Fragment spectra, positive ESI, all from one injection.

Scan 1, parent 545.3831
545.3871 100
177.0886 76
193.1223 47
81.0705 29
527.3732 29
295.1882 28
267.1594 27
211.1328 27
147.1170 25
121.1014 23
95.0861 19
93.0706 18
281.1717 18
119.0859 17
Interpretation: The ion is C33H53O6+. Estimated probability 0.94. Eluted at 471 s.

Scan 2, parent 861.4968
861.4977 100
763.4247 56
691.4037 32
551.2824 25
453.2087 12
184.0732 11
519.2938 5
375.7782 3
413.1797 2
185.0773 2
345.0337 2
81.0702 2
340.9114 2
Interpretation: C45H74NaO14+; most likely C45H74O14 as [M+Na]+. No structure assigned. Estimated probability 0.73. Eluted at 474 s.

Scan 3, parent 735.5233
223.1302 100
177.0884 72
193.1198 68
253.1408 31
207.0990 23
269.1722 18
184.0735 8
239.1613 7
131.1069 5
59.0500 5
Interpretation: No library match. Tentative formulas, best first: C37H76NaO12+ 0.23. Small ions: 131.1069 C7H15O2+. Eluted at 475 s.

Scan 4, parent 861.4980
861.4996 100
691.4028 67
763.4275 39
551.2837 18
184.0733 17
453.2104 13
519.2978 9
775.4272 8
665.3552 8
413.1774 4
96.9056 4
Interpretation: C45H74NaO14+; most likely C45H74O14 as [M+Na]+. No structure assigned. Estimated probability 0.73. Eluted at 475 s.

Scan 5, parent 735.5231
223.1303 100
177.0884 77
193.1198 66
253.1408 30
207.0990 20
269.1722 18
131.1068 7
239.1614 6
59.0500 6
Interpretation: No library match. Tentative formulas, best first: C37H76NaO12+ 0.24. Small ions: 59.0500 C3H7O+. Eluted at 476 s.

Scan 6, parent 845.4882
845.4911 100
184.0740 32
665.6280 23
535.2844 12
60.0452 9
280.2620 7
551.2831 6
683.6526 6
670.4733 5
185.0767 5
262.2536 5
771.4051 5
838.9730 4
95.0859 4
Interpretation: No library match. No formula scored well. Small ions: 95.0859 C7H11+, 60.0452 C2H6NO+. Eluted at 476 s.

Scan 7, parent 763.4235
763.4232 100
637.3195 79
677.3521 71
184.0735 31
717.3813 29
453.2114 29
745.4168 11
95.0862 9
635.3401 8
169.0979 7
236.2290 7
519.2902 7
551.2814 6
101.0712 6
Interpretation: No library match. No formula scored well. Losses from the precursor: H2O to 745.4168, C2H6O to 717.3813. Small ions: 101.0712 C4H9N2O+, 95.0862 C7H11+. Eluted at 477 s.

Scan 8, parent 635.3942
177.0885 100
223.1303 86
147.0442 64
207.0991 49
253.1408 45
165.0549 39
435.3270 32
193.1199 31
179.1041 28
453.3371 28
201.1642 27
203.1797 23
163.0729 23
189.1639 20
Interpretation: The ion is C39H55O7+. This scan alone may not settle the call. Much of the strong signal is not assigned to this ion. Eluted at 478 s.

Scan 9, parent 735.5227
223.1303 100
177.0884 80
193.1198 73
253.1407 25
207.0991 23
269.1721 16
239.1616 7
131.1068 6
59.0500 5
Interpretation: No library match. Tentative formulas, best first: C37H76NaO12+ 0.22. Eluted at 479 s.

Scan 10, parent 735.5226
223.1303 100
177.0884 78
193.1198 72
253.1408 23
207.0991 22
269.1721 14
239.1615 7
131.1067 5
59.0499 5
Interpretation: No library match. Tentative formulas, best first: C37H76NaO12+ 0.25. Eluted at 480 s.

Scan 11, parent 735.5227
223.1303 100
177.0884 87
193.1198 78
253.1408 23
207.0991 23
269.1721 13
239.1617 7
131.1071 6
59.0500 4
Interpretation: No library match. Tentative formulas, best first: C37H76NaO12+ 0.24. Small ions: 131.1071 C7H15O2+. Eluted at 481 s.

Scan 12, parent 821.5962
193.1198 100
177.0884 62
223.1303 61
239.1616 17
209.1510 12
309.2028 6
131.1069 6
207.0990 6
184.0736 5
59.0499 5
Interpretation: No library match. No formula scored well. Small ions: 131.1069 C7H15O2+, 59.0499 C3H7O+. Eluted at 482 s.

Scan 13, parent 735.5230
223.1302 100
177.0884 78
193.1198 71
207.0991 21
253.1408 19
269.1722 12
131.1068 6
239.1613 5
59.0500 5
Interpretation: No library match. Tentative formulas, best first: C37H76NaO12+ 0.09. Eluted at 482 s.

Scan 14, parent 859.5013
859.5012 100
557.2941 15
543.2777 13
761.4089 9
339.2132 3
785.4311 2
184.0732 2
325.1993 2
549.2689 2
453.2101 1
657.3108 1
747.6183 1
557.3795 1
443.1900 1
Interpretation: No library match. No formula scored well. Eluted at 484 s.

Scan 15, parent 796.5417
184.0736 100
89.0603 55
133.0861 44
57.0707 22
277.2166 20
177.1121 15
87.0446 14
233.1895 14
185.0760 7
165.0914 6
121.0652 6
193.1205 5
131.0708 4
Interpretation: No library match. No formula scored well. Small ions: 89.0603 C4H9O2+, 87.0446 C4H7O2+, 57.0707 C4H9+. Possible markers: 89.0603 (polyethylene glycol unit). Eluted at 486 s.

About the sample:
Organism or sample type: Quercus velutina
Acquired on: Orbitrap Fusion
This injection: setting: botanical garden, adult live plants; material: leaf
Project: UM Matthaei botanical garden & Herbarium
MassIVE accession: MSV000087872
